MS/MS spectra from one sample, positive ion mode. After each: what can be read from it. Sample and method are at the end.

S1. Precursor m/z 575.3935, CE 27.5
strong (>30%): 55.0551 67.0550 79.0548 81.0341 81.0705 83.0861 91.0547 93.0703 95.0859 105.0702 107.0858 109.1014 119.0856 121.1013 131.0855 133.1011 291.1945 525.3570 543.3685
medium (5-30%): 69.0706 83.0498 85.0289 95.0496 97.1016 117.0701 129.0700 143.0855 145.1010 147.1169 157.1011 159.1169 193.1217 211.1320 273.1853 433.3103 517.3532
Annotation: C34H55O7+; most likely C34H54O7 as [M+H]+. No structure assigned. Confidence 0.75.
Peaks: 543.3685 C33H51O6+ (loss of CH4O) | 525.3570 C33H49O5+ (loss of CH6O2) | 517.3532 C31H49O6+ (loss of C3H6O) | 291.1945 C18H27O3+ | 273.1853 C18H25O2+ | 211.1320 C12H19O3+ | 193.1217 C12H17O2+ | 159.1169 C12H15+ | 157.1011 C12H13+ | 147.1169 C11H15+ | 145.1010 C11H13+ | 143.0855 C11H11+ | 133.1011 C10H13+ | 131.0855 C10H11+ | 129.0700 C10H9+ | 121.1013 C9H13+ | 119.0856 C9H11+ | 117.0701 C9H9+ | 109.1014 C8H13+ | 107.0858 C8H11+ | 105.0702 C8H9+ | 97.1016 C7H13+ | 95.0859 C7H11+ | 95.0496 C6H7O+ | 93.0703 C7H9+ | 91.0547 C7H7+ | 85.0289 C4H5O2+ | 83.0861 C6H11+ | 83.0498 C5H7O+ | 81.0705 C6H9+ | 81.0341 C5H5O+ | 79.0548 C6H7+ | 69.0706 C5H9+ | 67.0550 C5H7+ | 55.0551 C4H7+

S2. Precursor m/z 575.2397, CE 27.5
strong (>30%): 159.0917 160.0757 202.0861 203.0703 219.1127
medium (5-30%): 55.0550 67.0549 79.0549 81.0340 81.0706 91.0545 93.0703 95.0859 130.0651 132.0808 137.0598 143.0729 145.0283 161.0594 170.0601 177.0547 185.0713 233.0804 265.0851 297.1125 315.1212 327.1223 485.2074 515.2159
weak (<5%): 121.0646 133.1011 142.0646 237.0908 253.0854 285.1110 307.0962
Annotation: Fragments with one fitting formula: 159.0917 C10H11N2+, 137.0598 C8H9O2+, 132.0808 C9H10N+, 130.0651 C9H8N+, 95.0859 C7H11+, 93.0703 C7H9+, 91.0545 C7H7+, 81.0340 C5H5O+. Possible markers: 159.0917 (tryptophan immonium). No formula scored well. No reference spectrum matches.

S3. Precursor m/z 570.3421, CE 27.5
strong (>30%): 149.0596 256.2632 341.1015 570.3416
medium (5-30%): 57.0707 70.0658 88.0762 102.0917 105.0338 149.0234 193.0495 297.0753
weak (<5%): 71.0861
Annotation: Ranked ion formulas (unconfirmed): C33H48NO7+ (83% of fragment height). If C33H48NO7+: main product ions: 341.1015 C19H17O6+, 297.0753 C17H13O5+, 256.2632 C16H34NO+, 193.0495 C10H9O4+, 149.0596 C9H9O2+, 149.0234 C8H5O3+, 105.0338 C7H5O+, 102.0917 C5H12NO+, 88.0762 C4H10NO+, 71.0861 C5H11+, 70.0658 C4H8N+, 57.0707 C4H9+. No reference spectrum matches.

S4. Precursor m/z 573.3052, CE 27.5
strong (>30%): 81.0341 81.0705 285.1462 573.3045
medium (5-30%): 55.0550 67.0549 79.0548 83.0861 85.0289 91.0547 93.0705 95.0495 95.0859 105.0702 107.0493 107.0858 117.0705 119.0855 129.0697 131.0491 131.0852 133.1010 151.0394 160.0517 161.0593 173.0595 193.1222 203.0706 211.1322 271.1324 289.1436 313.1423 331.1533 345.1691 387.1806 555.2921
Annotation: Tentative composition C32H45O9+. Confidence 0.78.
Peaks: 573.3045 C32H45O9+ precursor | 387.1806 C22H27O6+ | 345.1691 C20H25O5+ | 331.1533 C19H23O5+ | 313.1423 C19H21O4+ | 289.1436 C17H21O4+ | 271.1324 C17H19O3+ | 211.1322 C12H19O3+ | 203.0706 C12H11O3+ | 193.1222 C12H17O2+ | 173.0595 C11H9O2+ | 161.0593 C10H9O2+ | 160.0517 C10H8O2+• | 151.0394 C8H7O3+ | 133.1010 C10H13+ | 131.0852 C10H11+ | 131.0491 C9H7O+ | 129.0697 C10H9+ | 119.0855 C9H11+ | 117.0705 C9H9+ | 107.0858 C8H11+ | 107.0493 C7H7O+ | 105.0702 C8H9+ | 95.0859 C7H11+ | 95.0495 C6H7O+ | 93.0705 C7H9+ | 91.0547 C7H7+ | 85.0289 C4H5O2+ | 83.0861 C6H11+ | 81.0705 C6H9+ | 81.0341 C5H5O+ | 79.0548 C6H7+ | 67.0549 C5H7+ | 55.0550 C4H7+

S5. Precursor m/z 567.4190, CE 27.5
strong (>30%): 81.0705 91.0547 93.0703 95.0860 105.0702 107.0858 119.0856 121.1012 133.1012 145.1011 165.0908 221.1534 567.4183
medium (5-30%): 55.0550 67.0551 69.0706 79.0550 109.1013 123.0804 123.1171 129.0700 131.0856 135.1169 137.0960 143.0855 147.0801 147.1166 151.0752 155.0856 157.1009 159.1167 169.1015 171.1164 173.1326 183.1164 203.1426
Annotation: C40H55O2+; most likely C40H54O2 as [M+H]+. No structure assigned. Likely class: Prenol lipids. Confidence 0.80.
Peaks: 567.4183 C40H55O2+ precursor | 221.1534 C14H21O2+ | 203.1426 C14H19O+ | 183.1164 C14H15+ | 173.1326 C13H17+ | 171.1164 C13H15+ | 169.1015 C13H13+ | 165.0908 C10H13O2+ | 159.1167 C12H15+ | 157.1009 C12H13+ | 155.0856 C12H11+ | 151.0752 C9H11O2+ | 147.1166 C11H15+ | 147.0801 C10H11O+ | 145.1011 C11H13+ | 143.0855 C11H11+ | 137.0960 C9H13O+ | 135.1169 C10H15+ | 133.1012 C10H13+ | 131.0856 C10H11+ | 129.0700 C10H9+ | 123.1171 C9H15+ | 123.0804 C8H11O+ | 121.1012 C9H13+ | 119.0856 C9H11+ | 109.1013 C8H13+ | 107.0858 C8H11+ | 105.0702 C8H9+ | 95.0860 C7H11+ | 93.0703 C7H9+ | 91.0547 C7H7+ | 81.0705 C6H9+ | 79.0550 C6H7+ | 69.0706 C5H9+ | 67.0551 C5H7+ | 55.0550 C4H7+
Candidates for C40H54O2 [M+H]+, with the chance of each: Diatoxanthin, CC(C#CC1=C(C)CC(O)CC1(C)C)=CC=CC(C)=CC=CC=C(C)C=CC=C(C)C=CC1=C(C)CC(O)CC1(C)C: 7% | CC(C#CC1=C(C)CCCC1(C)C)=CC=CC(C)=CC=CC=C(C)C=CC=C(C)C=CC12OC(CC1(C)C)CC2(C)O (in silico): 3% | none of these: 90%

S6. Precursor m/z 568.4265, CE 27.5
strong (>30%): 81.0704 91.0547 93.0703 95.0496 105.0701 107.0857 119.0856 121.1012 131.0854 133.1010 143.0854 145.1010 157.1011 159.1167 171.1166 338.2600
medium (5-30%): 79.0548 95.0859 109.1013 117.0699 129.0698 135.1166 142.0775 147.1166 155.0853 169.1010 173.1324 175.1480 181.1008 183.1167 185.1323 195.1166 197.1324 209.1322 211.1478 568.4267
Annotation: Fragments with one fitting formula: 173.1324 C13H17+, 171.1166 C13H15+, 169.1010 C13H13+, 159.1167 C12H15+, 157.1011 C12H13+, 155.0853 C12H11+, 147.1166 C11H15+, 145.1010 C11H13+, 143.0854 C11H11+, 135.1166 C10H15+, 133.1010 C10H13+, 131.0854 C10H11+, 129.0698 C10H9+, 121.1012 C9H13+, 119.0856 C9H11+, 117.0699 C9H9+, 109.1013 C8H13+, 107.0857 C8H11+, 105.0701 C8H9+, 95.0859 C7H11+, 95.0496 C6H7O+, 93.0703 C7H9+, 91.0547 C7H7+, 81.0704 C6H9+, 79.0548 C6H7+. Possible markers: 91.0547 (benzyl or tropylium). No formula scored well. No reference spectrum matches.

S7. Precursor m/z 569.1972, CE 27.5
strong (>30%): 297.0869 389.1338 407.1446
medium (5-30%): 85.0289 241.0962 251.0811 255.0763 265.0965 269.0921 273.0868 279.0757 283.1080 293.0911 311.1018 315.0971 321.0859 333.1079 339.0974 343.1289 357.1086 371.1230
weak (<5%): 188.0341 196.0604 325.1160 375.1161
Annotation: Precursor loses C6H10O5 to 407.1446, C6H12O6 to 389.1338. Fragments with one fitting formula: 85.0289 C4H5O2+. No formula scored well. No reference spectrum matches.

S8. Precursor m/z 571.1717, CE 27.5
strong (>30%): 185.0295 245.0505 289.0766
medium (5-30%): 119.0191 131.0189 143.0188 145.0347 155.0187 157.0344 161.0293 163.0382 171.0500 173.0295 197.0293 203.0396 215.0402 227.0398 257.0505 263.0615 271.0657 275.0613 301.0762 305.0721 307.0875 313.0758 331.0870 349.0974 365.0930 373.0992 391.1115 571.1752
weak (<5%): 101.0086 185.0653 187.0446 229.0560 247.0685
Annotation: Ranked ion formulas (unconfirmed): C26H32N2NaO9S+ (95% of fragment height). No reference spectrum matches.

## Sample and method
Species named by the depositors: Kadsura longipedunculata
Instrument: Q Exactive
Project: Reference metabolome of Kadsura longipedunculata, several tissues, redundant spectra removed
